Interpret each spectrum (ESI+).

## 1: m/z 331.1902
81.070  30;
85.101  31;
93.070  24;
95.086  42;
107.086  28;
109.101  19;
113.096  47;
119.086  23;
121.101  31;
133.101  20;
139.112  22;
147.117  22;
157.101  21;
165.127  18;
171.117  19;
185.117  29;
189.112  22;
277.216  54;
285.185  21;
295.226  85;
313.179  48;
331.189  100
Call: Small ions: 171.117 C13H15+, 157.101 C12H13+, 147.117 C11H15+, 139.112 C9H15O+, 133.101 C10H13+, 121.101 C9H13+, 119.086 C9H11+, 113.096 C7H13O+, 109.101 C8H13+, 107.086 C8H11+, 95.086 C7H11+, 93.070 C7H9+, 85.101 C6H13+, 81.070 C6H9+. Retention time: 494 s.

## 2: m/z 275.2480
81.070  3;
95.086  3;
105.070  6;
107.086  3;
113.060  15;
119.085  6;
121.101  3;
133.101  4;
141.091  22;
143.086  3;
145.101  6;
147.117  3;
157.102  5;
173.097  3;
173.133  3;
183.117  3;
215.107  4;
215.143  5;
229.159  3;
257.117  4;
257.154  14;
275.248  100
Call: Small ions: 173.133 C13H17+, 147.117 C11H15+, 145.101 C11H13+, 133.101 C10H13+, 121.101 C9H13+, 119.085 C9H11+, 107.086 C8H11+, 105.070 C8H9+, 95.086 C7H11+, 81.070 C6H9+. Retention time: 497 s.

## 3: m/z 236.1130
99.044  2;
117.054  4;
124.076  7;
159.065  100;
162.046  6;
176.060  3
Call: Unassigned. Retention time: 500 s.

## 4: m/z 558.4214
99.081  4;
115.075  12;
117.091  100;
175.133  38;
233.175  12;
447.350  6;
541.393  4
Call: Small ions: 117.091 C6H13O2+, 115.075 C6H11O2+. Retention time: 504 s.

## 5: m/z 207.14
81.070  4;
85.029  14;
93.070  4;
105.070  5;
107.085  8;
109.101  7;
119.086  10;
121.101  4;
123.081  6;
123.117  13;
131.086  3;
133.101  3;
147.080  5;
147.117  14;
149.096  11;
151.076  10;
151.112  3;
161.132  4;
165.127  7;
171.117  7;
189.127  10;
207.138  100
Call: Small ions: 149.096 C10H13O+, 123.081 C8H11O+, 121.101 C9H13+, 93.070 C7H9+, 85.029 C4H5O2+, 81.070 C6H9+. Retention time: 504 s.

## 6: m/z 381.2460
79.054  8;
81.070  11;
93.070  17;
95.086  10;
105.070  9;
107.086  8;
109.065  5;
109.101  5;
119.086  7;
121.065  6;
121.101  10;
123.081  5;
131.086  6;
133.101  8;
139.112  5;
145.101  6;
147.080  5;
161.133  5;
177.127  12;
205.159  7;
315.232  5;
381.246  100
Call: Small ions: 161.133 C12H17+, 145.101 C11H13+, 139.112 C9H15O+, 133.101 C10H13+, 131.086 C10H11+, 123.081 C8H11O+, 121.101 C9H13+, 121.065 C8H9O+, 119.086 C9H11+, 109.101 C8H13+, 109.065 C7H9O+, 107.086 C8H11+, 105.070 C8H9+, 95.086 C7H11+, 93.070 C7H9+, 81.070 C6H9+, 79.054 C6H7+. Retention time: 514 s.

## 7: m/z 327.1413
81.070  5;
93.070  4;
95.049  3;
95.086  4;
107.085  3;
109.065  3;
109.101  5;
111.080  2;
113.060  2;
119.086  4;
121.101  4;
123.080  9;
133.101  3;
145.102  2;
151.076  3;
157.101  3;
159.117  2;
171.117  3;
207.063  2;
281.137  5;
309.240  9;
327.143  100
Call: Small ions: 171.117 C13H15+, 159.117 C12H15+, 157.101 C12H13+, 151.076 C9H11O2+, 145.102 C11H13+, 133.101 C10H13+, 123.080 C8H11O+, 121.101 C9H13+, 119.086 C9H11+, 113.060 C6H9O2+, 111.080 C7H11O+, 109.101 C8H13+, 109.065 C7H9O+, 107.085 C8H11+, 95.086 C7H11+, 93.070 C7H9+, 81.070 C6H9+. Retention time: 515 s.

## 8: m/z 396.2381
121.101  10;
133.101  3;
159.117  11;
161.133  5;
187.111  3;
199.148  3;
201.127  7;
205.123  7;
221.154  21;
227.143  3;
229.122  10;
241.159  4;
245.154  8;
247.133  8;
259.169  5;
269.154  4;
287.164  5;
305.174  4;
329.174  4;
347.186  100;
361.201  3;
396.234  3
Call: Small ions: 159.117 C12H15+, 121.101 C9H13+. Retention time: 517 s.

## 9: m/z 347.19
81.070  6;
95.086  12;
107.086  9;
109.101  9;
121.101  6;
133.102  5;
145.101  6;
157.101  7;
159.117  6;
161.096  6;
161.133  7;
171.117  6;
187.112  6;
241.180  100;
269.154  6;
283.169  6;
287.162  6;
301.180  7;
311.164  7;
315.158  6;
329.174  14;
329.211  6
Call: Small ions: 171.117 C13H15+, 161.133 C12H17+, 159.117 C12H15+, 157.101 C12H13+, 145.101 C11H13+, 133.102 C10H13+, 121.101 C9H13+, 109.101 C8H13+, 107.086 C8H11+, 95.086 C7H11+, 81.070 C6H9+. Retention time: 519 s.

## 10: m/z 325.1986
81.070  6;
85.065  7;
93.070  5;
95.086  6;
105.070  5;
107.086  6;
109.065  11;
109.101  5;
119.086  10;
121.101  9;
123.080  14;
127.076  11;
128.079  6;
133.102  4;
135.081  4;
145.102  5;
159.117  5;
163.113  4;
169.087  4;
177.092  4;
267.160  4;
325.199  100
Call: Small ions: 159.117 C12H15+, 145.102 C11H13+, 133.102 C10H13+, 127.076 C7H11O2+, 123.080 C8H11O+, 121.101 C9H13+, 119.086 C9H11+, 109.101 C8H13+, 109.065 C7H9O+, 107.086 C8H11+, 105.070 C8H9+, 95.086 C7H11+, 93.070 C7H9+, 85.065 C5H9O+, 81.070 C6H9+. Retention time: 521 s.

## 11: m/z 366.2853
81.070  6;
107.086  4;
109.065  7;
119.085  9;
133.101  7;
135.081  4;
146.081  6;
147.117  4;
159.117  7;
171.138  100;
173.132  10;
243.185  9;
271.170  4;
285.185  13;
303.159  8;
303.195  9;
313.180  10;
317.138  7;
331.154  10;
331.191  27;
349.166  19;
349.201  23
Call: Small ions: 159.117 C12H15+, 146.081 C6H12NO3+, 133.101 C10H13+, 119.085 C9H11+, 109.065 C7H9O+, 81.070 C6H9+. Retention time: 525 s.

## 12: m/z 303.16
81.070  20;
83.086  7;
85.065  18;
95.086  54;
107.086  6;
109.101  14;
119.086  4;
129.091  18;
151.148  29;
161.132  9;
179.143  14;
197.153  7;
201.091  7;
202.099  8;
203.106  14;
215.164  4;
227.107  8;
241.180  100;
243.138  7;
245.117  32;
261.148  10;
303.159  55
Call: Small ions: 161.132 C12H17+, 151.148 C11H19+, 129.091 C7H13O2+, 109.101 C8H13+, 107.086 C8H11+, 95.086 C7H11+, 85.065 C5H9O+, 83.086 C6H11+, 81.070 C6H9+. Retention time: 527 s.

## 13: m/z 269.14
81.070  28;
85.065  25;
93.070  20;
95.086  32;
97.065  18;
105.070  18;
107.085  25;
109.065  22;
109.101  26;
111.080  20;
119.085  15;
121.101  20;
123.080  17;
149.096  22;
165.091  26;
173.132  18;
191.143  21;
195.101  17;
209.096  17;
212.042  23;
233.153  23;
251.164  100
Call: Small ions: 173.132 C13H17+, 149.096 C10H13O+, 121.101 C9H13+, 119.085 C9H11+, 109.101 C8H13+, 109.065 C7H9O+, 107.085 C8H11+, 105.070 C8H9+, 95.086 C7H11+, 93.070 C7H9+, 85.065 C5H9O+, 81.070 C6H9+. Retention time: 529 s.

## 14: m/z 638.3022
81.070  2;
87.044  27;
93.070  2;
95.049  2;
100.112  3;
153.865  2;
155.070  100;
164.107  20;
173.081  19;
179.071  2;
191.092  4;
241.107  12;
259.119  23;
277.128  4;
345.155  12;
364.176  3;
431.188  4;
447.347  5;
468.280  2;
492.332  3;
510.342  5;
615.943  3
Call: Small ions: 164.107 C10H14NO+, 155.070 C8H11O3+, 87.044 C4H7O2+. Retention time: 530 s.

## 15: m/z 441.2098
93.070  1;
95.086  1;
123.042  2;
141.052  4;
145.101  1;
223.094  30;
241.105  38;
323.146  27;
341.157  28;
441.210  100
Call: Not annotated. Retention time: 533 s.

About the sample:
Source given for the study: environmental samples
MS platform: Q Exactive
Material: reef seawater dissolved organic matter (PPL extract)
Setting: coral reef, Moorea
Extract: solid-phase extraction (PPL)
Project: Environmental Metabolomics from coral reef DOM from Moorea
